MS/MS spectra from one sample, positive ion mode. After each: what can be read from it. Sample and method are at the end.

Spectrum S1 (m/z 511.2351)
511.2359 100 C20H40NaO13+ (precursor)
349.1833 20 C14H30NaO8+ (loss of C6H10O5)
138.0914 9
188.0485 4
139.0948 3
124.0755 1
350.1868 1
156.0769 1
190.0444 1
70.0654 1
Identity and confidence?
Likely formula C20H40O13 ([M+Na]+, ion C20H40NaO13+). Class: Organooxygen compounds. Another ion of the same compound would help confirm this. Eluted at 1.2 min.

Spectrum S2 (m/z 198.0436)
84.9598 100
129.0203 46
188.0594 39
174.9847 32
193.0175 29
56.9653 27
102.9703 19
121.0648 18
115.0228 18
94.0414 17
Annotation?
Reads as calcium adduct ion (CaC7H12NO3+). Eluted at 0.9 min.

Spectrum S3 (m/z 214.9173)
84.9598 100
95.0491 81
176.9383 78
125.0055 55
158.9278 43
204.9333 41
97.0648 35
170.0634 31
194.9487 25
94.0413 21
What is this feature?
No formula scored well. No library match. Eluted at 1.4 min.

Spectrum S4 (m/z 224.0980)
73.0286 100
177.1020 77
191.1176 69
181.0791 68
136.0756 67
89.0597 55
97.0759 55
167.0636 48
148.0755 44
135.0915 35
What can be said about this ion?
Fragments with one fitting formula: 135.0915 C8H11N2+, 97.0759 C5H9N2+. No formula scored well. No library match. Eluted at 1.0 min.

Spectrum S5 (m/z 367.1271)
321.1221 100 C17H18N2NaO3+ (loss of CH2O2)
277.0956 22
233.0698 19 C15H9N2O+ (loss of C3H11NaO4)
207.0541 13
251.0802 10
163.0279 6
189.0436 6
170.0635 5
322.1257 5
152.0455 4
Identity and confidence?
[M+Na]+ of C18H20N2O5; a weak lead is Tyr-Tyr, NC(Cc1ccc(O)cc1)C(=O)NC(Cc1ccc(O)cc1)C(=O)O or something close to it. Another ion of the same compound would help confirm this. Eluted at 1.0 min.

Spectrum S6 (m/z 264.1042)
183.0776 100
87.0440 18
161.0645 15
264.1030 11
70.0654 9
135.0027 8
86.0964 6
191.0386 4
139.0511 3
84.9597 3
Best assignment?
Fragments with one fitting formula: 87.0440 C4H7O2+, 86.0964 C5H12N+, 70.0654 C4H8N+. No formula scored well. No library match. Eluted at 1.1 min.

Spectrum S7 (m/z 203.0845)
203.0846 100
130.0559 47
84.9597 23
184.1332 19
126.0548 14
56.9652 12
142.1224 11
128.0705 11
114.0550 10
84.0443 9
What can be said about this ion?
Fragments with one fitting formula: 114.0550 C5H8NO2+, 84.0443 C4H6NO+. No formula scored well. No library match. Eluted at 1.2 min.

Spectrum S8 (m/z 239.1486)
89.0598 100 C4H9O2+ from *CCOCCO
133.0860 38
73.0287 19 C3H5O2+ (loss of C7H18O4)
195.1228 13 C8H19O5+ (loss of C2H4O)
239.1508 5 C10H23O6+ (precursor)
84.9598 4
125.0056 4
177.1125 4 C8H17O4+ from *CCOCCOCCOCCO
107.0703 4
151.0964 3
What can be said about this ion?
[M+H]+ of C10H22O6, probably pentaethylene glycol, OCCOCCOCCOCCOCCO. Class: Organooxygen compounds. Eluted at 1.0 min.
Possible structures for C10H22O6 [M+H]+ (probability): pentaethylene glycol, OCCOCCOCCOCCOCCO, p=87% | something else, p=13%

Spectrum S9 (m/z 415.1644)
89.0597 100 C4H9O2+
133.0858 59
138.0913 49 C8H12NO+
125.0054 43 C6H5OS+
315.1479 42 C13H23N4O3S+ (loss of C4H4O3)
176.0488 31
110.0964 22 C7H12N+
124.0756 19 C7H10NO+
281.0957 16 C13H17N2O3S+ (loss of C4H10N2O3)
170.0634 13 C8H12NOS+
What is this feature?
Likely formula C17H26N4O6S ([M+H]+, ion C17H27N4O6S+). Eluted at 1.2 min.

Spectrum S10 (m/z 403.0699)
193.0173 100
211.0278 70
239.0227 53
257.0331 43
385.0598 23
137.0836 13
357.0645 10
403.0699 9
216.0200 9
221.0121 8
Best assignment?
Losses from the precursor: H2O to 385.0598, CH2O2 to 357.0645. Formula candidates: C17H15N4O6S+ (score 0.34, explains 97%). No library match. Eluted at 0.9 min.

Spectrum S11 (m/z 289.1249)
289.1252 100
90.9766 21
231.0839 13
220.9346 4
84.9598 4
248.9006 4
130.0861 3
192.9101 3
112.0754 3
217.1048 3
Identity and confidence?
No formula scored well. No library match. Eluted at 1.4 min.

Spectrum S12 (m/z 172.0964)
94.0413 100 C6H6O+•
161.0744 41
84.9598 28
86.0601 22 C4H8NO+ (loss of C4H6O2)
99.0440 22 C5H7O2+ (loss of C3H7NO)
126.0137 20
125.0056 19
57.0340 16 C3H5O+ (loss of C5H9NO2)
95.0495 16 C6H7O+ (loss of C2H7NO2)
56.9652 13
Identity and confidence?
Likely formula C8H13NO3 ([M+H]+, ion C8H14NO3+). Eluted at 1.2 min.

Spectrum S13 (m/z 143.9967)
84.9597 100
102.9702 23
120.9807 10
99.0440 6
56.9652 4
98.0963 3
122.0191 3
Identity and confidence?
Reads as inorganic or metal-containing ion. This scan alone may not settle the call. Eluted at 1.4 min.

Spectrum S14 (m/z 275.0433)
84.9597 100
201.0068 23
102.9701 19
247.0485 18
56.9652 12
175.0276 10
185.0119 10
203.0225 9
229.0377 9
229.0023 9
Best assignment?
Reads as calcium adduct ion (CaC9H15O7+). Eluted at 1.1 min.

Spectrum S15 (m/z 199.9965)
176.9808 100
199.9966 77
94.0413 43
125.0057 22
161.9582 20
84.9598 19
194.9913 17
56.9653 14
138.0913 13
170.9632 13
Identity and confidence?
Reads as inorganic or metal-containing ion. Eluted at 1.0 min.

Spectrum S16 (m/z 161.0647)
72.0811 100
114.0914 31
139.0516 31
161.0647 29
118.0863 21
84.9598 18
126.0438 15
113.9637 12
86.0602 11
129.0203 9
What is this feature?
No formula scored well. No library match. Eluted at 0.9 min.

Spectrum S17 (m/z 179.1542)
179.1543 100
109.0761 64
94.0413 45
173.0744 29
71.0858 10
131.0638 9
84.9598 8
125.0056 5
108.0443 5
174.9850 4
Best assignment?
Likely formula C11H18N2 ([M+H]+, ion C11H19N2+). Eluted at 1.0 min.

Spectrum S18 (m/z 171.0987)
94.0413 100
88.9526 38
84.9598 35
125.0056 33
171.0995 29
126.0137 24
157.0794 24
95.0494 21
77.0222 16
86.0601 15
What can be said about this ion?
Fragments with one fitting formula: 95.0494 C6H7O+. No formula scored well. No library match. Eluted at 1.4 min.

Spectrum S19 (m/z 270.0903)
125.0056 100 C6H5OS+ (loss of C5H11N3O2)
130.0559 83
98.0838 71
176.0488 65 C5H10N3O2S+ (loss of C6H6O)
102.0372 48 C4H8NS+ (loss of C7H8N2O3)
103.0390 37 C4H7O3+ (loss of C7H9N3S)
124.0757 25 C7H10NO+ (loss of C4H6N2O2S)
89.0597 24
224.0979 21
133.0859 21
Which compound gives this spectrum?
Likely formula C11H15N3O3S ([M+H]+, ion C11H16N3O3S+). Eluted at 0.9 min.

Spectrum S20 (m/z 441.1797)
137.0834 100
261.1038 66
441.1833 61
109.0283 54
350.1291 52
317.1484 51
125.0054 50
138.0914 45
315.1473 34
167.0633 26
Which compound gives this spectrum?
Fragments with one fitting formula: 138.0914 C8H12NO+. Formula candidates: C19H29N4O6S+ (score 0.10, explains 100%). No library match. Eluted at 1.1 min.

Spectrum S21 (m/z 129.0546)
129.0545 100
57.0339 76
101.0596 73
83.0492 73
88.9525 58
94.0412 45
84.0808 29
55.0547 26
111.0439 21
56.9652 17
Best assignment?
Losses from the precursor: H2O to 111.0439, CO to 101.0596, CH2O2 to 83.0492, C2H2O3 to 55.0547. Fragments with one fitting formula: 83.0492 C5H7O+, 57.0339 C3H5O+, 55.0547 C4H7+. No formula scored well. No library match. Eluted at 1.3 min.

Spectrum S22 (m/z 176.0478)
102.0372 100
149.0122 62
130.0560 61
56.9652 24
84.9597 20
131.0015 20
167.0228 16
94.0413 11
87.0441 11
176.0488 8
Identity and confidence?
Best ion formula, uncertain: C5H10N3O2S+. This scan alone may not settle the call. Eluted at 1.2 min.

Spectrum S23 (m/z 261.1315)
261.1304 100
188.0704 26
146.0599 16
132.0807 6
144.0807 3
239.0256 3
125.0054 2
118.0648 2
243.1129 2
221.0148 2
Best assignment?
Fragments with one fitting formula: 132.0807 C9H10N+, 118.0648 C8H8N+. No formula scored well. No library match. Eluted at 1.1 min.

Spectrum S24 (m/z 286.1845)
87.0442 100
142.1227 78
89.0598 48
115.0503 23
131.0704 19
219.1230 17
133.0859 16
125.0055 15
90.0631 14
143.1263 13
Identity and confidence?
Fragments with one fitting formula: 142.1227 C8H16NO+, 89.0598 C4H9O2+, 87.0442 C4H7O2+. No formula scored well. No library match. Eluted at 1.0 min.

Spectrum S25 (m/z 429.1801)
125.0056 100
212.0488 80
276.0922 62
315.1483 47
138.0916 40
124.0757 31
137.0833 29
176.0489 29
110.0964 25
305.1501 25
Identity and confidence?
Fragments with one fitting formula: 138.0916 C8H12NO+, 124.0757 C7H10NO+, 110.0964 C7H12N+. Formula candidates: C18H29N4O6S+ (score 0.08, explains 96%). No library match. Eluted at 1.0 min.

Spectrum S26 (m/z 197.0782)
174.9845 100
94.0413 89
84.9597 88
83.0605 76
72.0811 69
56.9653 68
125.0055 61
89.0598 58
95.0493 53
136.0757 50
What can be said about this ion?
Fragments with one fitting formula: 89.0598 C4H9O2+. No formula scored well. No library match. Eluted at 1.4 min.

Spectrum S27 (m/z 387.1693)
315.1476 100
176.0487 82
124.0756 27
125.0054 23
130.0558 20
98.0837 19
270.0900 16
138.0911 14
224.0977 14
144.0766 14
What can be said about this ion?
Fragments with one fitting formula: 144.0766 C5H10N3O2+. Formula candidates: C16H27N4O5S+ (score 0.08, explains 96%). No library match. Eluted at 1.3 min.

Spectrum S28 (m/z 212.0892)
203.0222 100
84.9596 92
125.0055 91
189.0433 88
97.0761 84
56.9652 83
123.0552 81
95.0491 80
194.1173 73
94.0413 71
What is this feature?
Ion formula C8H15NNaO4+; adduct and structure open. Another ion of the same compound would help confirm this. Much of the strong signal is not assigned to this ion. Eluted at 1.1 min.

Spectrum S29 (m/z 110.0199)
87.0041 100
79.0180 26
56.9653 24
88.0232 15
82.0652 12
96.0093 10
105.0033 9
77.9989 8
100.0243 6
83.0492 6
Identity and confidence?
Reads as magnesium adduct ion (MgC2H4N3O+). This scan alone may not settle the call. Eluted at 0.9 min.

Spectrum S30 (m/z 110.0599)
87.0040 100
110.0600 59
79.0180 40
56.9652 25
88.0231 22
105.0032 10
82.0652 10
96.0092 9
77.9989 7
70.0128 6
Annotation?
Best ion formula, uncertain: C6H8NO+. This scan alone may not settle the call. Much of the strong signal is not assigned to this ion. Eluted at 1.2 min.

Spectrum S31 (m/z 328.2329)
89.0598 100 C4H9O2+
133.0860 64
283.1748 56 C12H27O7+ (loss of C2H7N)
125.0056 41
103.0390 19 C4H7O3+
138.0915 19
177.1124 17 C8H17O4+ (loss of C6H17NO3)
196.1444 15
190.0644 13
188.0485 9
Which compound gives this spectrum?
Likely formula C14H30O7 ([M+NH4]+, ion C14H34NO7+). Class: Organooxygen compounds. Eluted at 0.9 min.
Possible structures for C14H30O7 [M+NH4]+ (probability): CCOCCOCCOCCOCCOCCOCCO, p=38% | CCC(O)COCCOCCOCCOCCOCCO, p=4% | something else, p=58%

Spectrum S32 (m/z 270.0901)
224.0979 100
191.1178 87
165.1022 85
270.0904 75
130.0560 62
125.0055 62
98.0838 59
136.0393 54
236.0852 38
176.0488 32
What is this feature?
Formula candidates: C11H16N3O3S+ (score 0.64, explains 100%). If right, neutral C11H15N3O3S, [M+H]+. Assuming C11H16N3O3S+: main product ions: 191.1178 C11H15N2O+, 176.0488 C5H10N3O2S+, 165.1022 C9H13N2O+, 136.0393 C7H6NO2+, 125.0055 C6H5OS+. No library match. Eluted at 1.4 min.

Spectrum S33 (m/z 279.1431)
103.0390 100 C4H7O3+ (loss of C8H16O4)
87.0441 22 C4H7O2+ (loss of C8H16O5)
89.0597 19 C4H9O2+ (loss of C8H14O5)
125.0055 13
147.0652 10 C6H11O4+ (loss of C6H12O3)
204.0437 7
59.0496 6 C3H7O+
233.0704 5
156.0117 5
86.0601 5
What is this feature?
Likely formula C12H22O7 ([M+H]+, ion C12H23O7+). This scan alone may not settle the call. Eluted at 1.2 min.

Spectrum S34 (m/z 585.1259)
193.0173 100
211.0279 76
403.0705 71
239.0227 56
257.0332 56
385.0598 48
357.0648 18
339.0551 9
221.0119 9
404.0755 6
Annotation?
Formula candidates: C25H29O14S+ (score 0.89, explains 98%). If right, neutral C25H28O14S, [M+H]+. Assuming C25H29O14S+: peaks explained: 403.0705 C16H19O10S+, 339.0551 C11H15O12+, 257.0332 C7H13O8S+, 239.0227 C7H11O7S+, 221.0119 C7H9O6S+, 211.0279 C6H11O6S+, 193.0173 C6H9O5S+. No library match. Eluted at 0.9 min.

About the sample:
Species: Homo sapiens
MS platform: Q Exactive
Study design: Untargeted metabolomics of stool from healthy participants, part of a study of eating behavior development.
Material: stool
Extract: ethanol-water (9:1)
Clinical group: healthy
Method: C18 RP-UHPLC, Q Exactive, positive mode
Title: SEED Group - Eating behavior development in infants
